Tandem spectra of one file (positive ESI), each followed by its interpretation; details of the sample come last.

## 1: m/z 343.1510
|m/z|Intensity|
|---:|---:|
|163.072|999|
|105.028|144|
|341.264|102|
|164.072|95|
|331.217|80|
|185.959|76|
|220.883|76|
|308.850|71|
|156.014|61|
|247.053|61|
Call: The ion is C20H23O5+. A better scan would help confirm this. Some main peaks are unassigned, so the spectrum may be mixed. It comes off at 0.2 min.

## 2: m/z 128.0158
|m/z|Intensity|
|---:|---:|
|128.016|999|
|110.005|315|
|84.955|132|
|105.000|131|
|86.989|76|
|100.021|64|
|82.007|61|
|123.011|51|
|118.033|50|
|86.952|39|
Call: [M+H]+ of C5H5NOS; best candidate, uncertain: Pyrithione, On1ccccc1=S. It comes off at 0.2 min.

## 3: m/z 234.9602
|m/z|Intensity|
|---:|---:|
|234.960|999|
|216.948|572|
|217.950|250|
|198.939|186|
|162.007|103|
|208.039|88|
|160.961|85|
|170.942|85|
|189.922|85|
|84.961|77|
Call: Tentative composition C7H8BrO4+. It comes off at 0.2 min.

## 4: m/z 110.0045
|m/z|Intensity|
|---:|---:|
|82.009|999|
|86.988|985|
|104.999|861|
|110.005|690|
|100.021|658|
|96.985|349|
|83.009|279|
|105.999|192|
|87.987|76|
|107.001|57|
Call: Tentative composition C5H4NS+. This ion alone may not settle the call. Some main peaks are unassigned, so the spectrum may be mixed. It comes off at 0.2 min.

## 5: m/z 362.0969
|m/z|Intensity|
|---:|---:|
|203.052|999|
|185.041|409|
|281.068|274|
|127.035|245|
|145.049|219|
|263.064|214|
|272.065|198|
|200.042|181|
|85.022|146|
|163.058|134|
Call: Formula candidates: C16H16N3O7+ (91% of fragment height). Neutral losses: C6H10O5 to 200.042. It comes off at 0.3 min.

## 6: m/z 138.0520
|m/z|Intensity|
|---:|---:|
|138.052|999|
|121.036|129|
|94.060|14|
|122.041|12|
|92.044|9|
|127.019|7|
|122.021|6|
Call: Tentative composition C5H9NNaO2+. Possibly formed in the source. It comes off at 0.3 min.

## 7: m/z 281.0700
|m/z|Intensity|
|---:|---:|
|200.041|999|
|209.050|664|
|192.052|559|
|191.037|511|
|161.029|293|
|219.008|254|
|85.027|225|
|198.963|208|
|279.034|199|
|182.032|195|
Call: Formula candidates: C11H13N4O3S+ (80% of fragment height). It comes off at 0.3 min.

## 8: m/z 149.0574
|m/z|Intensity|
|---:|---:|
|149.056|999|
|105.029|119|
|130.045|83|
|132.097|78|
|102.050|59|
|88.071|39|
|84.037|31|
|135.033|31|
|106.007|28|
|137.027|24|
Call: Tentative composition C7H10NaO2+. A better scan would help confirm this. It comes off at 0.3 min.

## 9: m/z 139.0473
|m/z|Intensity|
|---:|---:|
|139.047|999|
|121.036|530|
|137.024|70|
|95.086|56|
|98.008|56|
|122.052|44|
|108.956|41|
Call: The ion is C4H8N2NaO2+. A better scan would help confirm this. (p = 0.97). It comes off at 0.3 min.
Peaks: 139.047 = precursor; 121.036 = C4H6N2NaO+ (H2O lost)

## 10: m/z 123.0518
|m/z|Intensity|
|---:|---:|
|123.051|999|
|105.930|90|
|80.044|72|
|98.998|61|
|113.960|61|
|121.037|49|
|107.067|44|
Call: Tentative composition CH7N4O3+. A better scan would help confirm this. It comes off at 0.3 min.

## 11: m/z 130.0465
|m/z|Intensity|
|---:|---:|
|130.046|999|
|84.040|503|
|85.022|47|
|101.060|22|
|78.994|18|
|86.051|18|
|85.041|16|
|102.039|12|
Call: The ion is C3H9NNaO3+. A better scan would help confirm this. It comes off at 0.4 min.

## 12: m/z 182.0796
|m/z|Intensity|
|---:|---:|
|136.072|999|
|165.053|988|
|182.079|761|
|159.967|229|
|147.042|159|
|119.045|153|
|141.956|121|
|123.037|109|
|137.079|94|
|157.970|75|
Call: The ion is C9H12NO3+. A better scan would help confirm this. It comes off at 0.4 min.

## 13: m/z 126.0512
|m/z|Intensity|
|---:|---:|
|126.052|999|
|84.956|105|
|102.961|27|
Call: Tentative composition C4H9NNaO2+. This ion alone may not settle the call. It comes off at 0.4 min.

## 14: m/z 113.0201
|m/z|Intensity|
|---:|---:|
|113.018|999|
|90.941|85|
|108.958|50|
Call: Reads as inorganic or metal-containing ion. (p = 0.80). It comes off at 0.5 min.

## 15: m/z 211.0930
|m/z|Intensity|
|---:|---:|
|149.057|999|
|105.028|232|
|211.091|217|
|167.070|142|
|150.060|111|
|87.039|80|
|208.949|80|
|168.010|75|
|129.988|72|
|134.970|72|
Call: Tentative composition C9H16NaO4+. A better scan would help confirm this. (p = 0.80). It comes off at 0.5 min.
Peaks: 149.057 = C7H10NaO2+ (C2H6O2 lost)

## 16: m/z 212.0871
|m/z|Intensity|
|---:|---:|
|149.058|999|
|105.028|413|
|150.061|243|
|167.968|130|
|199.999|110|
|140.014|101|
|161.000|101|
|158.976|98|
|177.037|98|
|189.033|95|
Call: The ion is C8H15NNaO4+. This ion alone may not settle the call. It comes off at 0.6 min.

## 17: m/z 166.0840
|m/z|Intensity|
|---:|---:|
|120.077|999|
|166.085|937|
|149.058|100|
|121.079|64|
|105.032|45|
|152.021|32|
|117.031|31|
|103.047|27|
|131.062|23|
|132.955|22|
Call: Formula candidates: C7H13NNaO2+ (48% of fragment height). Neutral losses: NH3 to 149.058. It comes off at 0.7 min.

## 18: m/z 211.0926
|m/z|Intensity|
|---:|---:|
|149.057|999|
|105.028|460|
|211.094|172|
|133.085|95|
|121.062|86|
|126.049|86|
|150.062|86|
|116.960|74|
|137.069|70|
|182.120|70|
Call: Tentative composition C9H16NaO4+. A better scan would help confirm this. (p = 0.74). It comes off at 0.9 min.
Peaks: 211.094 = precursor; 133.085 = C6H13O3+ (C3H3NaO lost); 121.062 = C6H10NaO+ (C3H6O3 lost)

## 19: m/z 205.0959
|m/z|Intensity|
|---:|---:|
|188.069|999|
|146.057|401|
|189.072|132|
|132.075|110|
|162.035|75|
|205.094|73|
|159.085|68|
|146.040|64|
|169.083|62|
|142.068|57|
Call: [M+H]+ of C11H12N2O2; best candidate, uncertain: Tryptophan, NC(Cc1c[nH]c2ccccc12)C(=O)O. Likely class: Indoles and derivatives. A better scan would help confirm this. (p = 0.68). It comes off at 1.4 min.
Ranked candidates for C11H12N2O2 [M+H]+: Tryptophan, NC(Cc1c[nH]c2ccccc12)C(=O)O: 0.68; 2-(1H-indol-3-ylmethylamino)acetic acid, O=C(O)CNCc1c[nH]c2ccccc12: 0.04; not listed: 0.28
Peaks: 205.094 = precursor; 188.069 = C11H10NO2+ (NH3 lost)

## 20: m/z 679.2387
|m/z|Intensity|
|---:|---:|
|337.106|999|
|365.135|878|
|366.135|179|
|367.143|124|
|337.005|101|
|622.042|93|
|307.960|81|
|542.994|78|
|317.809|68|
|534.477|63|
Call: Tentative composition C35H35N8O5S+. A better scan would help confirm this. (p = 0.70). It comes off at 1.4 min.
Ranked candidates for C35H34N8O5S [M+H]+: [C-]#[N+]C(=Cc1cc2c(s1)-c1ccc(N(C)CCOC(=O)NCc3ccc(COc4nc(N)nc5nc[nH]c45)cc3)cc1C2(C)C)C(=O)OC: 0.10; COC(=O)C(C#N)=Cc1cc2c(s1)-c1ccc(N(C)CCOC(=O)NCc3ccc(COc4nc(N)nc5nc[nH]c45)cc3)cc1C2(C)C: 0.04; not listed: 0.86

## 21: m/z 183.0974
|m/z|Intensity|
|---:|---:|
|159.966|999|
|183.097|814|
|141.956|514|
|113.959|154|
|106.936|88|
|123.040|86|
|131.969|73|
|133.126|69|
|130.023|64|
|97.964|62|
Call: Reads as inorganic or metal-containing ion. (p = 0.80). It comes off at 1.4 min.

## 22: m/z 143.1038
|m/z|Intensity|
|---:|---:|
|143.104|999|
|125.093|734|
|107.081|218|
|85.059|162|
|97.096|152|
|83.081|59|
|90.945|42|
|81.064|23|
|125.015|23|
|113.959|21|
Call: Tentative composition C6H16NaO2+. This ion alone may not settle the call. (p = 0.84). It comes off at 1.5 min.
Peaks: 143.104 = precursor; 125.093 = C6H14NaO+ (H2O lost)

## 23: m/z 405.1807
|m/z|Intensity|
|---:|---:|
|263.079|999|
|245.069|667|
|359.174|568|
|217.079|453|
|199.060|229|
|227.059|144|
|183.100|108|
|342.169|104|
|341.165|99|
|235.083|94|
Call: Tentative composition C24H25N2O4+. A better scan would help confirm this. (p = 0.73). It comes off at 1.6 min.
Peaks: 359.174 = C23H23N2O2+ (CH2O2 lost); 341.165 = C23H21N2O+ (CH2O2 + H2O lost); 263.079 = C16H11N2O2+; 245.069 = C16H9N2O+; 183.100 = C10H15O3+

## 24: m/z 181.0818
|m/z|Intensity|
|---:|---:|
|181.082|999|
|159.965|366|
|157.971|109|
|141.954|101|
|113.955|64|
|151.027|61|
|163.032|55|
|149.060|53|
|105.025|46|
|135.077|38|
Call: Reads as inorganic or metal-containing ion. A better scan would help confirm this. (p = 0.67). It comes off at 1.7 min.

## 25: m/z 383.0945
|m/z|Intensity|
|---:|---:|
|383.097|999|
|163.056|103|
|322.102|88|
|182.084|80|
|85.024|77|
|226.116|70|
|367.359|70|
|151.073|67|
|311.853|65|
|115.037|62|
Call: Tentative composition C15H20NaO10+. A better scan would help confirm this. It comes off at 1.8 min.

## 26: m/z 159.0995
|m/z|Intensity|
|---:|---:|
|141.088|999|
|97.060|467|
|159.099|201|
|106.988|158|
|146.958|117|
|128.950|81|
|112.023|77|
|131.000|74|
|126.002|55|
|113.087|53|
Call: Tentative composition C6H16NaO3+. This ion alone may not settle the call. (p = 0.54). It comes off at 1.8 min.
Peaks: 159.099 = precursor; 141.088 = C6H14NaO2+ (H2O lost)

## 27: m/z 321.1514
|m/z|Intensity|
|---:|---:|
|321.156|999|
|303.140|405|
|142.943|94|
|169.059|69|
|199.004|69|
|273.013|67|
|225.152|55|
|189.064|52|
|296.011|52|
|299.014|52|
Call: Neutral losses: H2O to 303.140. It comes off at 2.1 min.

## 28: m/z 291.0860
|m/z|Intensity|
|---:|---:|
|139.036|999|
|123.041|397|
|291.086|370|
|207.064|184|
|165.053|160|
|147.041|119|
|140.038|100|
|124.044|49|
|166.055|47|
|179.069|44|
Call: The ion is C15H15O6+. A better scan would help confirm this. Some main peaks are unassigned, so the spectrum may be mixed. It comes off at 2.1 min.

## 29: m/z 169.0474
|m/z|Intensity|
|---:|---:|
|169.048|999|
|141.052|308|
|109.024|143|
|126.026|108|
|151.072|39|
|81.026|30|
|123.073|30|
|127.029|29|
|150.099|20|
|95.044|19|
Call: Tentative composition C6H10NaO4+. A better scan would help confirm this. (p = 0.69). It comes off at 2.1 min.
Peaks: 169.048 = precursor; 141.052 = C5H10NaO3+ (CO lost); 109.024 = C4H6NaO2+ (C2H4O2 lost)

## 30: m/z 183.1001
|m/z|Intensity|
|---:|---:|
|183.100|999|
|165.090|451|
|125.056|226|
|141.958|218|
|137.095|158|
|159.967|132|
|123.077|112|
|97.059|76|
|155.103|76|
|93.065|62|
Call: Tentative composition C10H15O3+. It comes off at 2.1 min.

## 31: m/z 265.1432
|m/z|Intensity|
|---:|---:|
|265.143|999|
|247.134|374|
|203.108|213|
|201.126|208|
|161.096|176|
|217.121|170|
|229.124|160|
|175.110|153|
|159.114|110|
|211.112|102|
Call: Ion C15H21O4+, likely [M+H]+ of C15H20O4; structure open. (p = 0.84). It comes off at 2.2 min.
Peaks: 265.143 = precursor; 217.121 = C14H17O2+ (CH4O2 lost); 211.112 = C15H15O+ (3 H2O lost); 201.126 = C14H17O+ (CH2O2 + H2O lost); 175.110 = C12H15O+ (C3H6O3 lost); 161.096 = C11H13O+; 159.114 = C12H15+

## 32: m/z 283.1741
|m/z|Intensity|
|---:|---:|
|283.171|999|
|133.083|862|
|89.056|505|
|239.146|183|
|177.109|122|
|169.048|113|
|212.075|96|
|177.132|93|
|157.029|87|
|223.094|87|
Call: Tentative composition C12H27O7+. Some main peaks are unassigned, so the spectrum may be mixed. It comes off at 2.2 min.

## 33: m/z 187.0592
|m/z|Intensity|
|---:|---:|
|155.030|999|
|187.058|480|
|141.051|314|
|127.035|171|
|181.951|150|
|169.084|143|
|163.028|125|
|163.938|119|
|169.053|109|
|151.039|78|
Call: The ion is C8H11O5+. A better scan would help confirm this. Some main peaks are unassigned, so the spectrum may be mixed. It comes off at 2.2 min.

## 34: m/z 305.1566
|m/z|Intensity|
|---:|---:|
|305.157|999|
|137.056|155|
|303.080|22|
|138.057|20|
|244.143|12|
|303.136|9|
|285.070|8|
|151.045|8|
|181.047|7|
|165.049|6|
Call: [M+Na]+ of C12H26O7; best candidate, uncertain: Hexaethylene glycol, OCCOCCOCCOCCOCCOCCO. This ion alone may not settle the call. (p = 0.54). It comes off at 2.2 min.

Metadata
Sample origin: Homo sapiens
MS platform: maXis
Sample: material: skin; clinical group: healthy
Title: DrugMetabolism
